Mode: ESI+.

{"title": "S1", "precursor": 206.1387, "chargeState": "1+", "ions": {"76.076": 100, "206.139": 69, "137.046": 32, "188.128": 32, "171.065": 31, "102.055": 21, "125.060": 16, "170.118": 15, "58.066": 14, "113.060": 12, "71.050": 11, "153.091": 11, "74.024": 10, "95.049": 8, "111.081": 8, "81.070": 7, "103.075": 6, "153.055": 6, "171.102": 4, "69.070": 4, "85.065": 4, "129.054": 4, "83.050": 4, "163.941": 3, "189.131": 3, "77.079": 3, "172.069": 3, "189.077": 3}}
Likely Dexpanthenol, CC(C)(CO)C(O)C(=O)NCCCO or a close isomer (C9H19NO4, [M+H]+). Confidence 0.76. Eluted at 0.6 min.
Chance of each structure for C9H19NO4 [M+H]+: Dexpanthenol, CC(C)(CO)C(O)C(=O)NCCCO: 0.49; 2,4-dihydroxy-N-(3-hydroxypropyl)-2,3-dimethylbutanamide, CC(CO)C(C)(O)C(=O)NCCCO: 0.04; CC(C)(CO)C(O)C(=O)OCCCN (in silico): 0.03; not listed: 0.44
Assigned peaks: 58.066: C3H8N+ (C6H12O4 lost); 69.070: C5H9+ (C4H11NO4 lost); 71.050: C4H7O+ (C5H13NO3 lost); 74.024: C2H4NO2+ (C7H16O2 lost); 76.076: C3H10NO+ (C6H10O3 lost); 81.070: C6H9+ (C3H11NO4 lost); 83.050: C5H7O+ (C4H13NO3 lost); 85.065: C5H9O+ (C4H11NO3 lost); 95.049: C6H7O+ (C3H13NO3 lost); 102.055: C4H8NO2+ (C5H12O2 lost); 103.075: C5H11O2+ (C4H9NO2 lost); 111.081: C7H11O+ (C2H9NO3 lost); 113.060: C6H9O2+ (C3H11NO2 lost); 125.060: C7H9O2+ (C2H11NO2 lost); 129.054: C6H9O3+ (C3H11NO lost); 153.091: C9H13O2+ (2 H2O + NH3 lost); 170.118: C9H16NO2+ (2 H2O lost); 171.102: C9H15O3+ (H2O + NH3 lost); 188.128: C9H18NO3+ (H2O lost); 206.139: precursor

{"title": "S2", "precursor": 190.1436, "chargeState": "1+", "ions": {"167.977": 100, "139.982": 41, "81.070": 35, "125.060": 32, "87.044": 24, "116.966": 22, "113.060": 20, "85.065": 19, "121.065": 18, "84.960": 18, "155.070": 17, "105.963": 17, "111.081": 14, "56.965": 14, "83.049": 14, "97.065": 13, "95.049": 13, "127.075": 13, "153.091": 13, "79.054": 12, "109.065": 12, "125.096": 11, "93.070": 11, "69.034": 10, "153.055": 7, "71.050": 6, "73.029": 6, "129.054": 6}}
Ion C9H20NO3+, likely [M+NH4]+ of C9H16O3; structure open. Some main peaks are unassigned, so the spectrum may be mixed. Eluted at 0.6 min.

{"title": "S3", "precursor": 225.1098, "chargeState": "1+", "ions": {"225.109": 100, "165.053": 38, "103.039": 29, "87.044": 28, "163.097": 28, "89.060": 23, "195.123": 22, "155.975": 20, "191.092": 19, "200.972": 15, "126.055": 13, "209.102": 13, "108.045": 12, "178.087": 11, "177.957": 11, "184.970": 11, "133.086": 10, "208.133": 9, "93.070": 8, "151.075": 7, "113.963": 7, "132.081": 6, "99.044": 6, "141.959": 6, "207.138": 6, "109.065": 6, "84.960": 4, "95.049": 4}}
Ion C10H18NaO4+, likely [M+Na]+ of C10H18O4; structure open. Confidence 0.79. Eluted at 0.6 min.
Assigned peaks: 87.044: C4H7O2+ (C6H11NaO2 lost); 89.060: C4H9O2+ (C6H9NaO2 lost); 93.070: C7H9+ (C3H9NaO4 lost); 95.049: C6H7O+ (C4H11NaO3 lost); 99.044: C5H7O2+ (C5H11NaO2 lost); 103.039: C4H7O3+ (C6H11NaO lost); 109.065: C7H9O+ (C3H9NaO3 lost); 133.086: C6H13O3+ (C4H5NaO lost); 151.075: C9H11O2+ (CH7NaO2 lost); 163.097: C7H15O4+ (C3H3Na lost); 165.053: C7H10NaO3+ (C3H8O lost); 225.109: precursor

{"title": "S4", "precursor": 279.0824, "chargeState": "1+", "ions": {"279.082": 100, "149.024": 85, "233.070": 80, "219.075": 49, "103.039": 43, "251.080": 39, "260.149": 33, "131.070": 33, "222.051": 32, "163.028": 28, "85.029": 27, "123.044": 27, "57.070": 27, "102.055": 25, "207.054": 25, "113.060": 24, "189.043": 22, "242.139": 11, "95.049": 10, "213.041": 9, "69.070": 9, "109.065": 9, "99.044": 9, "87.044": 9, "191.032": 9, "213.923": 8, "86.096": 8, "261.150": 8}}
Ion formula probably C12H16NaO6+. This scan alone may not settle the call. Confidence 0.85. Eluted at 0.5 min.
Chance of each structure for C12H16O6 [M+Na]+: phenylglucoside, OCC1OC(Oc2ccccc2)C(O)C(O)C1O: 0.18; 2-(hydroxymethyl)-5-(4-methoxyphenoxy)oxolane-3,4-diol, COc1ccc(OC2OC(CO)C(O)C2O)cc1: 0.04; 2-(hydroxymethyl)-5-(2-methoxyphenoxy)oxolane-3,4-diol, COc1ccccc1OC1OC(CO)C(O)C1O: 0.03; not listed: 0.75
Assigned peaks: 57.070: C4H9+; 69.070: C5H9+; 85.029: C4H5O2+ (C8H11NaO4 lost); 87.044: C4H7O2+ (C8H9NaO4 lost); 95.049: C6H7O+ (C6H9NaO5 lost); 99.044: C5H7O2+ (C7H9NaO4 lost); 103.039: C4H7O3+ (C8H9NaO3 lost); 109.065: C7H9O+ (C5H7NaO5 lost); 113.060: C6H9O2+ (C6H7NaO4 lost); 123.044: C7H7O2+ (C5H9NaO4 lost); 131.070: C6H11O3+ (C6H5NaO3 lost); 149.024: C8H5O3+ (C4H11NaO3 lost); 191.032: C8H8NaO4+ (C4H8O2 lost); 279.082: precursor

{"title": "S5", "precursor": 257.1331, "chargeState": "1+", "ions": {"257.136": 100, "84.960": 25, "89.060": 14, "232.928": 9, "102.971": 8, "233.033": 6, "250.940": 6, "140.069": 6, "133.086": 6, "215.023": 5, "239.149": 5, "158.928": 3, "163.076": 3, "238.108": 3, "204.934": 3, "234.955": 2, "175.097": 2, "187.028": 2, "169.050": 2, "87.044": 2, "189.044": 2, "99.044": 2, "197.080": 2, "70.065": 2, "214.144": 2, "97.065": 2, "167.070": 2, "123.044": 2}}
By mass alone: 89.060 C4H9O2+, 87.044 C4H7O2+, 70.065 C4H8N+. No confident formula. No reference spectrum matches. Eluted at 0.6 min.

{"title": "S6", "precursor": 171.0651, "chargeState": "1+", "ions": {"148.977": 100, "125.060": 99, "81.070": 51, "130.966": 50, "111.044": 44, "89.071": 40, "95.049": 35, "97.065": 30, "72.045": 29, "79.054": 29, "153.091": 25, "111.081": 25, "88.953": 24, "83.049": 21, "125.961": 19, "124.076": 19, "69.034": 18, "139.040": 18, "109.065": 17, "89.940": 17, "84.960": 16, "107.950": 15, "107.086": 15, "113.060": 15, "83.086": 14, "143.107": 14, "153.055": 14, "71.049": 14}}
Ion C8H11O4+, likely [M+H]+ of C8H10O4; structure open. Confidence 0.87. Eluted at 0.6 min.
Assigned peaks: 69.034: C4H5O+ (C4H6O3 lost); 71.049: C4H7O+ (C4H4O3 lost); 79.054: C6H7+ (C2H4O4 lost); 81.070: C6H9+ (C2H2O4 lost); 83.049: C5H7O+ (C3H4O3 lost); 83.086: C6H11+ (C2O4 lost); 95.049: C6H7O+ (C2H4O3 lost); 97.065: C6H9O+ (C2H2O3 lost); 109.065: C7H9O+ (CH2O3 lost); 111.044: C6H7O2+ (C2H4O2 lost); 113.060: C6H9O2+ (C2H2O2 lost); 125.060: C7H9O2+ (CH2O2 lost); 139.040: C7H7O3+ (CH4O lost); 153.055: C8H9O3+ (H2O lost)

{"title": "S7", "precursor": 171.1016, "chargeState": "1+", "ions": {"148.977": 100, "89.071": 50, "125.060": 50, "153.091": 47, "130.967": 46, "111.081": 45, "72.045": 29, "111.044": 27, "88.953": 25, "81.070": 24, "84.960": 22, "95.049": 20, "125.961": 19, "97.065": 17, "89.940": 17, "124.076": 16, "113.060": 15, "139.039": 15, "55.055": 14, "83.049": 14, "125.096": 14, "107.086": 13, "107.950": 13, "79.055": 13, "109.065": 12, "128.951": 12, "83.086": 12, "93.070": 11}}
Ion C9H15O3+, likely [M+H]+ of C9H14O3; structure open. Eluted at 0.6 min.

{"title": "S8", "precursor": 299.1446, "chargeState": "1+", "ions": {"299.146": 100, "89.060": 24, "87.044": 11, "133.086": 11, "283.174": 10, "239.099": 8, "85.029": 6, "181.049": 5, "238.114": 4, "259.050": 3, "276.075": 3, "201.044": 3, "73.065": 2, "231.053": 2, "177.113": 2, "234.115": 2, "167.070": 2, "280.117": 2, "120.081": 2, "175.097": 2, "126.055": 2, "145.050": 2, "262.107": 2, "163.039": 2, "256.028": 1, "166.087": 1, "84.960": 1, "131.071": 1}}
Ion formula probably C13H24NaO6+. This scan alone may not settle the call. Confidence 0.81. Eluted at 0.6 min.
Assigned peaks: 73.065: C4H9O+; 85.029: C4H5O2+; 87.044: C4H7O2+; 89.060: C4H9O2+; 131.071: C6H11O3+ (C7H13NaO3 lost); 133.086: C6H13O3+ (C7H11NaO3 lost); 145.050: C6H9O4+ (C7H15NaO2 lost); 175.097: C8H15O4+ (C5H9NaO2 lost); 177.113: C8H17O4+ (C5H7NaO2 lost); 299.146: precursor

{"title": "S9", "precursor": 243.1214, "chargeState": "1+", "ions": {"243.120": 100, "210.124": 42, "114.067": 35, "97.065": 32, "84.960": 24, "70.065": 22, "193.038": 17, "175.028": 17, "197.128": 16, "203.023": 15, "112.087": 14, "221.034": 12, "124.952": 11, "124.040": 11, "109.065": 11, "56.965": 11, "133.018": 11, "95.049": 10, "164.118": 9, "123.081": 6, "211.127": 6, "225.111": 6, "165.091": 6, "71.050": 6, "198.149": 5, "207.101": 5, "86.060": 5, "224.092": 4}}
Mass differences fit H2O to 225.111, 2 H2O to 207.101, C6H10O4 to 97.065. By mass alone: 86.060 C4H8NO+, 70.065 C4H8N+. No confident formula. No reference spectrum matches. Eluted at 0.6 min.

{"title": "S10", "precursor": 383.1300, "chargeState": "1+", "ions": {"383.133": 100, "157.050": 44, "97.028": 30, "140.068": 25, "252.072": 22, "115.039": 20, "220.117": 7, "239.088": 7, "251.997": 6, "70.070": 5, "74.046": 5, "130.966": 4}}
Ion formula probably C16H24NaO9+. This scan alone may not settle the call. Confidence 0.72. Eluted at 0.6 min.
Assigned peaks: 97.028: C5H5O2+; 115.039: C5H7O3+; 157.050: C7H9O4+; 239.088: C10H16NaO5+ (C6H8O4 lost); 383.133: precursor

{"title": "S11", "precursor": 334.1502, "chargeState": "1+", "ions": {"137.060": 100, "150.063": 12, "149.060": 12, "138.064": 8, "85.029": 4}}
Likely 2-Hydroxy-4-(2-hydroxyethyl)phenyl-beta-D-glucopyranoside, OCCc1ccc(OC2OC(CO)C(O)C(O)C2O)c(O)c1 or a close isomer (C14H20O8, [M+NH4]+). Likely class: Organooxygen compounds. Confidence 0.79. Eluted at 0.6 min.
Assigned peaks: 85.029: C4H5O2+; 137.060: C8H9O2+ (C6H15NO6 lost); 149.060: C9H9O2+ (C5H15NO6 lost)

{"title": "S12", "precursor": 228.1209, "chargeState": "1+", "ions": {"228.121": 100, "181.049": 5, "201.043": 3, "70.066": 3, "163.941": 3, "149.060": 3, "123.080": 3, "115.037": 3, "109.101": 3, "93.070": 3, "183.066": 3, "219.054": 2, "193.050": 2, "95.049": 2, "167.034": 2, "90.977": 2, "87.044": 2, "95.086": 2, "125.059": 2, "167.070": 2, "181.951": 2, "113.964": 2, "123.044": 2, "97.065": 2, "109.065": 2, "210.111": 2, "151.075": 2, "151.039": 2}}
Ion formula probably C9H19NNaO4+. This scan alone may not settle the call. Eluted at 0.6 min.

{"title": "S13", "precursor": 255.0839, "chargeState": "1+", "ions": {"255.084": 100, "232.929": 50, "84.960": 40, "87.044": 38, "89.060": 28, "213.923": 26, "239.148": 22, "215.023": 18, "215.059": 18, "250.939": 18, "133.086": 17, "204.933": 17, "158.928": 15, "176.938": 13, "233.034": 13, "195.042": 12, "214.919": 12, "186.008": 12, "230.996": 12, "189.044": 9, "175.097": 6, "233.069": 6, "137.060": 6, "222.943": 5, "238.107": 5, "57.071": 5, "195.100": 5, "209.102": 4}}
Ion formula C10H16NaO6+; adduct and structure open. This scan alone may not settle the call. Some main peaks are unassigned, so the spectrum may be mixed. Eluted at 0.6 min.

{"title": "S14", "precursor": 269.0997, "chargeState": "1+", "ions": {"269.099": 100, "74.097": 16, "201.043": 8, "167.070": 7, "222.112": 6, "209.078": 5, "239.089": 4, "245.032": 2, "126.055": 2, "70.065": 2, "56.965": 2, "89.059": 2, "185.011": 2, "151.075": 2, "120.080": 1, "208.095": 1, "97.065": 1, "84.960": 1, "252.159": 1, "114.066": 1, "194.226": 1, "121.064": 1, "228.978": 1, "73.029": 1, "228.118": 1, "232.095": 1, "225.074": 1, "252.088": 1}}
Mass differences fit CH2O to 239.089, C2H4O2 to 209.078. By mass alone: 89.059 C4H9O2+, 74.097 C4H12N+, 73.029 C3H5O2+, 70.065 C4H8N+. No confident formula. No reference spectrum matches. Eluted at 0.6 min.

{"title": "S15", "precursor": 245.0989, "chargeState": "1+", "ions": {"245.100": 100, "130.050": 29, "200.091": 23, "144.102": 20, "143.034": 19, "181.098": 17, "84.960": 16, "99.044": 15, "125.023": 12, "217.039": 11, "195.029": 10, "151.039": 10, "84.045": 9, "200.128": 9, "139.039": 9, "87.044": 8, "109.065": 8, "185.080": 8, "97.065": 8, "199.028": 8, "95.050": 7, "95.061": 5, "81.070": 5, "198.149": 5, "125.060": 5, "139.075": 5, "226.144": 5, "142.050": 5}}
Ion formula probably C9H18NaO6+. This scan alone may not settle the call. Eluted at 0.5 min.

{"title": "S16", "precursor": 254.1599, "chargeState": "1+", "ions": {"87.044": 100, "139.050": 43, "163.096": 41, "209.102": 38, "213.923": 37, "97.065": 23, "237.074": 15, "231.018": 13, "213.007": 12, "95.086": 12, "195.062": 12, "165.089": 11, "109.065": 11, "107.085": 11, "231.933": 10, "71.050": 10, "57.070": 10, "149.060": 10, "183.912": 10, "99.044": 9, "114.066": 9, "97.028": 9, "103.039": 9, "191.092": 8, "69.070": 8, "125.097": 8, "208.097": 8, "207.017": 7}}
Ion C10H24NO6+, likely [M+NH4]+ of C10H20O6; structure open. Confidence 0.80. Eluted at 0.6 min.
Assigned peaks: 57.070: C4H9+ (C6H15NO6 lost); 69.070: C5H9+ (C5H15NO6 lost); 71.050: C4H7O+ (C6H17NO5 lost); 87.044: C4H7O2+ (C6H17NO4 lost); 95.086: C7H11+ (C3H13NO6 lost); 97.028: C5H5O2+ (C5H19NO4 lost); 97.065: C6H9O+ (C4H15NO5 lost); 99.044: C5H7O2+ (C5H17NO4 lost); 103.039: C4H7O3+ (C6H17NO3 lost); 107.085: C8H11+ (C2H13NO6 lost); 109.065: C7H9O+ (C3H15NO5 lost); 125.097: C8H13O+ (C2H11NO5 lost); 163.096: C7H15O4+ (C3H9NO2 lost); 191.092: C8H15O5+ (C2H9NO lost); 209.102: C8H17O6+ (C2H7N lost)

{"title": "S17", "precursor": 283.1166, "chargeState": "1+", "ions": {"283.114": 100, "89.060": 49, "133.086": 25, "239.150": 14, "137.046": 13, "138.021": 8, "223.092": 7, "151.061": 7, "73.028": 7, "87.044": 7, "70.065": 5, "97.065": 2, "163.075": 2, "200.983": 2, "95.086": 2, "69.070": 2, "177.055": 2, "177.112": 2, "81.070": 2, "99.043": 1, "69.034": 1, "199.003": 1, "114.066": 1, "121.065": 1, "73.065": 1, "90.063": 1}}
By mass alone: 89.060 C4H9O2+, 87.044 C4H7O2+, 73.028 C3H5O2+, 70.065 C4H8N+. No confident formula. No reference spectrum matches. Eluted at 0.5 min.

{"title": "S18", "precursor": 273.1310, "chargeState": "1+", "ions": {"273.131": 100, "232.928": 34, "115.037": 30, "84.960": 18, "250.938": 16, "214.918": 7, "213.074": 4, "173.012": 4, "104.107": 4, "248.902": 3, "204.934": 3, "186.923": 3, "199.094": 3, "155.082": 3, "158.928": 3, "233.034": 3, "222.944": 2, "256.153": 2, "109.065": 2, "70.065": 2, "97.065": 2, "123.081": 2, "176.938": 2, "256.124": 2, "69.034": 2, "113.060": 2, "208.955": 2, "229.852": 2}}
Ion formula C11H22NaO6+; adduct and structure open. This scan alone may not settle the call. Eluted at 0.5 min.

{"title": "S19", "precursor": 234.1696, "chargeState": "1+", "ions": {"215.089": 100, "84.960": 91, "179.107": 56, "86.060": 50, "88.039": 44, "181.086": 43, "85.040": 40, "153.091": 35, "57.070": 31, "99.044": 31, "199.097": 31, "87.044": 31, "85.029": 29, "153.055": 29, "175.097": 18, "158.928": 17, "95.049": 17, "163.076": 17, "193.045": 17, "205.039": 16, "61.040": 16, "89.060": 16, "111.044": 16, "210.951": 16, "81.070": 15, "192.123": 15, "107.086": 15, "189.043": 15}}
Ion formula probably C11H24NO4+. This scan alone may not settle the call. Eluted at 0.5 min.

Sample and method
Species: Homo sapiens
Mass spectrometer: Q Exactive
Time: day 3
Method: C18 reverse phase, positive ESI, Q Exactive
Material: oral cavity swab
Extract: ethanol-water (9:1)
Keywords: SEED, untargeted metabolomics, fecal
